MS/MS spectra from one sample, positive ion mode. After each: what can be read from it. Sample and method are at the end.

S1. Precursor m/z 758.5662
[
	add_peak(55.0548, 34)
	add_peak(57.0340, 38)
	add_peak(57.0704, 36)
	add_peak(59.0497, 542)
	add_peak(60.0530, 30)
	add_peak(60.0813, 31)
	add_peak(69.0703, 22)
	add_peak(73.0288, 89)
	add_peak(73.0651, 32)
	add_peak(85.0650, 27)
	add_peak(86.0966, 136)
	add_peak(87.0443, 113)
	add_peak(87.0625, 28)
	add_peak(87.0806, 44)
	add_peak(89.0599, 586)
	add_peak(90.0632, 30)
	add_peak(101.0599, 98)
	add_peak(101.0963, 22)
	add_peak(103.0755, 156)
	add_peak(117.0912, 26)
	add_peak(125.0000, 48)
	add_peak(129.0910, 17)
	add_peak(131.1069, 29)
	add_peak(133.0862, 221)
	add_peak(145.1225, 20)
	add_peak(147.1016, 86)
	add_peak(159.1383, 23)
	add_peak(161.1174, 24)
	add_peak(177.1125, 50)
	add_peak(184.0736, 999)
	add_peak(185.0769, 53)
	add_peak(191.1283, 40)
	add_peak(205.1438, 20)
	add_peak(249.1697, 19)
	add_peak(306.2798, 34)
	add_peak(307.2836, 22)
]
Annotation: Small ions: 147.1016 C7H15O3+, 133.0862 C6H13O3+, 103.0755 C5H11O2+, 101.0599 C5H9O2+, 89.0599 C4H9O2+, 87.0443 C4H7O2+, 86.0966 C5H12N+, 73.0288 C3H5O2+, 59.0497 C3H7O+. Often a marker: 133.0862 (polyethylene glycol unit), 89.0599 (polyethylene glycol unit); isomers are possible. tR 7.0 min.

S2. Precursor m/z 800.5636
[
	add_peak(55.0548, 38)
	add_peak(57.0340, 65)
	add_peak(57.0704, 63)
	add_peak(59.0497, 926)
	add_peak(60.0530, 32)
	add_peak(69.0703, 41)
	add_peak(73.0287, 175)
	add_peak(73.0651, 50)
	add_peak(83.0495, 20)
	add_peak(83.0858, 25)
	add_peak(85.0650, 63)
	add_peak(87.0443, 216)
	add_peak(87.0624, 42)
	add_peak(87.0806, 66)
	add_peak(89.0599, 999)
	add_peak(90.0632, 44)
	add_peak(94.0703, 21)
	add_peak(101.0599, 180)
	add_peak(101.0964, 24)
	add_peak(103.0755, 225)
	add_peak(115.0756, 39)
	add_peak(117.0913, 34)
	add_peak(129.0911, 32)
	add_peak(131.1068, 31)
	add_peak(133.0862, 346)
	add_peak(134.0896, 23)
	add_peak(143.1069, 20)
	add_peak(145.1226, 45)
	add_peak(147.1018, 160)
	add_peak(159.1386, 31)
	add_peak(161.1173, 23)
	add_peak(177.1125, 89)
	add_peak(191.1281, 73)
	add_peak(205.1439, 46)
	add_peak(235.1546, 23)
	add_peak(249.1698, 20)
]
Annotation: Small ions: 147.1018 C7H15O3+, 133.0862 C6H13O3+, 103.0755 C5H11O2+, 101.0599 C5H9O2+, 89.0599 C4H9O2+, 87.0806 C5H11O+, 87.0443 C4H7O2+, 85.0650 C5H9O+, 73.0651 C4H9O+, 73.0287 C3H5O2+, 59.0497 C3H7O+, 57.0704 C4H9+, 57.0340 C3H5O+. Often a marker: 133.0862 (polyethylene glycol unit), 89.0599 (polyethylene glycol unit); isomers are possible. tR 6.8 min.

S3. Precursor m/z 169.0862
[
	add_peak(57.0340, 70) C3H5O+
	add_peak(57.0354, 67)
	add_peak(58.0657, 81)
	add_peak(60.0449, 77)
	add_peak(81.0702, 445) C6H9+
	add_peak(82.8978, 75)
	add_peak(83.0144, 64)
	add_peak(83.0857, 74) C6H11+
	add_peak(84.9599, 407)
	add_peak(86.9562, 84)
	add_peak(88.9527, 230)
	add_peak(92.8836, 73)
	add_peak(93.0701, 166) C7H9+
	add_peak(95.0856, 291) C7H11+
	add_peak(97.0650, 76) C6H9O+
	add_peak(109.0287, 97) C6H5O2+
	add_peak(109.0651, 999) C7H9O+
	add_peak(109.1013, 89)
	add_peak(110.0088, 124)
	add_peak(110.0681, 88)
	add_peak(111.0444, 258) C6H7O2+
	add_peak(111.0804, 160) C7H11O+
	add_peak(118.0350, 201)
	add_peak(123.0807, 326) C8H11O+
	add_peak(123.1168, 92)
	add_peak(128.0194, 662)
	add_peak(128.9510, 274)
	add_peak(128.9714, 86)
	add_peak(136.8954, 73)
	add_peak(140.8691, 88)
	add_peak(141.9707, 84)
	add_peak(146.0301, 475)
	add_peak(147.9697, 112)
	add_peak(151.0758, 85) C9H11O2+
	add_peak(151.0960, 70)
	add_peak(169.0858, 87) precursor
]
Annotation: Ion C9H13O3+, likely [M+H]+ of C9H12O3; structure open. tR 9.8 min.
Possible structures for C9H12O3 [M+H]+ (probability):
  19% 3,5-dimethyl-5-(2-oxopropyl)furan-2-one, CC(=O)CC1(C)C=C(C)C(=O)O1
  8% 3-methyl-2-(3-oxobutyl)-2H-furan-5-one, CC(=O)CCC1OC(=O)C=C1C
  7% CC(=O)CCC1=C(C)COC1=O (in silico)
  3% CC(=O)CC1OC(=O)C(C)=C1C (in silico)
  63% not listed

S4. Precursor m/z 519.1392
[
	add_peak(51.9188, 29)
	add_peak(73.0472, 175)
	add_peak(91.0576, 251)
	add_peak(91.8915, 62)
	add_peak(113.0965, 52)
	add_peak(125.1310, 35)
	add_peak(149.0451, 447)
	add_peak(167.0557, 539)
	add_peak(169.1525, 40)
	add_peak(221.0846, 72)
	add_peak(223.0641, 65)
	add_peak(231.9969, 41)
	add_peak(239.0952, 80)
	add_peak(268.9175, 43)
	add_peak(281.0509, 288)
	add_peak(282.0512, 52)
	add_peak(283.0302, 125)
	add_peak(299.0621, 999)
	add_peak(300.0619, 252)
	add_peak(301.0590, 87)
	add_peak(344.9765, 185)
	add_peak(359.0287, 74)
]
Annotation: Small ions: 149.0451 C5H9O5+, 113.0965 C7H13O+. tR 6.8 min.

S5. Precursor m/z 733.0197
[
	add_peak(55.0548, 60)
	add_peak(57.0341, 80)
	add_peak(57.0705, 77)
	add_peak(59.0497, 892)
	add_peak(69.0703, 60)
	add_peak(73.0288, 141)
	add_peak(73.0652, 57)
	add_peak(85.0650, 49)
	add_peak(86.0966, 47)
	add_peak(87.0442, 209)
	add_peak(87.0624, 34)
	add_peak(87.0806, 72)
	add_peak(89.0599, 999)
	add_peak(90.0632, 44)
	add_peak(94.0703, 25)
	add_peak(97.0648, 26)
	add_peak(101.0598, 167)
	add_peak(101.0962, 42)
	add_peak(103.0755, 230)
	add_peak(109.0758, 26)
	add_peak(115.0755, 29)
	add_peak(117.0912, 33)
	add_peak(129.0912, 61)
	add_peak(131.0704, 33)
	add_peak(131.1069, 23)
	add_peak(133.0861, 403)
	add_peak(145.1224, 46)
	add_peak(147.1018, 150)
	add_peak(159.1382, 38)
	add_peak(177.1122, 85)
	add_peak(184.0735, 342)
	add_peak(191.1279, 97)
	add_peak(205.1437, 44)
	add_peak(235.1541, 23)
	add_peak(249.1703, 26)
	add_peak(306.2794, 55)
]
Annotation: Small ions: 147.1018 C7H15O3+, 133.0861 C6H13O3+, 129.0912 C7H13O2+, 103.0755 C5H11O2+, 101.0598 C5H9O2+, 89.0599 C4H9O2+, 87.0806 C5H11O+, 87.0442 C4H7O2+, 73.0652 C4H9O+, 73.0288 C3H5O2+, 69.0703 C5H9+, 59.0497 C3H7O+, 57.0341 C3H5O+. Often a marker: 133.0861 (polyethylene glycol unit), 89.0599 (polyethylene glycol unit); isomers are possible. tR 7.0 min.

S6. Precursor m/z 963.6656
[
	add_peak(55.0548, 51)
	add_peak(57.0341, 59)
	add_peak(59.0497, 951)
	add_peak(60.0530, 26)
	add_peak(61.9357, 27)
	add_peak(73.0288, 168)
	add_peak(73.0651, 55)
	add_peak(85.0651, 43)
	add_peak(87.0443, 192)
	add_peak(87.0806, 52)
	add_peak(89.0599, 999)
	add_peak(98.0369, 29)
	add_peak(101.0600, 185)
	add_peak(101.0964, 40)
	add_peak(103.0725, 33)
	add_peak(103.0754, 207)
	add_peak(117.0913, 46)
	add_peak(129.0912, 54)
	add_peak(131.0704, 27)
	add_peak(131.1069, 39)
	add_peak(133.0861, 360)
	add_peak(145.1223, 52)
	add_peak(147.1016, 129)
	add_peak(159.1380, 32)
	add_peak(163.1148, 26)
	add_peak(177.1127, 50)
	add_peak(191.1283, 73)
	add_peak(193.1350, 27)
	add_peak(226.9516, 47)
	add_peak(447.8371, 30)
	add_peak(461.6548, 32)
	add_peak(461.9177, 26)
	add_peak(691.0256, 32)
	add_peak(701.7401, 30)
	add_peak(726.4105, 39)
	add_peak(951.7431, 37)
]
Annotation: Small ions: 147.1016 C7H15O3+, 145.1223 C8H17O2+, 133.0861 C6H13O3+, 129.0912 C7H13O2+, 103.0754 C5H11O2+, 101.0600 C5H9O2+, 89.0599 C4H9O2+, 87.0806 C5H11O+, 87.0443 C4H7O2+, 73.0651 C4H9O+, 73.0288 C3H5O2+, 59.0497 C3H7O+, 57.0341 C3H5O+. Often a marker: 133.0861 (polyethylene glycol unit), 89.0599 (polyethylene glycol unit); isomers are possible. tR 8.2 min.

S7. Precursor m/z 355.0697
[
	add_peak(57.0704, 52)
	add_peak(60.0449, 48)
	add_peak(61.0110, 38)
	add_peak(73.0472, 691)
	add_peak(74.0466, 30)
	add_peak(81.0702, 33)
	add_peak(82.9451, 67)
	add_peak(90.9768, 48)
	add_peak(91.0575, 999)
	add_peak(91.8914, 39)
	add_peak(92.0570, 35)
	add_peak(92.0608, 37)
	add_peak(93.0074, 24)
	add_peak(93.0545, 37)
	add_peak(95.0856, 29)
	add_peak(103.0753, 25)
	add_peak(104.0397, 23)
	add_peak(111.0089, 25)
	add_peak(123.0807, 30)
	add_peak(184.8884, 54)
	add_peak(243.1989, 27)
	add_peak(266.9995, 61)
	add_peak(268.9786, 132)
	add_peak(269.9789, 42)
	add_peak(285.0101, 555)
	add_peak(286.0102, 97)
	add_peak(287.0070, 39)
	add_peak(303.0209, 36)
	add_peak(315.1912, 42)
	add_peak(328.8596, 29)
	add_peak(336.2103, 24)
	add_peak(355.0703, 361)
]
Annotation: Likely siloxane background ion. tR 6.8 min.

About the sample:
Mass spectrometer: Q Exactive
Study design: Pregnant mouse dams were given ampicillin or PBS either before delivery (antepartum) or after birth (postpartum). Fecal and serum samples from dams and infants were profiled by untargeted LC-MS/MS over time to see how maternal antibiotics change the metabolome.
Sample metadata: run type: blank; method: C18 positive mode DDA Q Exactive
Dataset: Maternal Infant Mouse Antibiotics
Tags: antibiotics, milk
Accession: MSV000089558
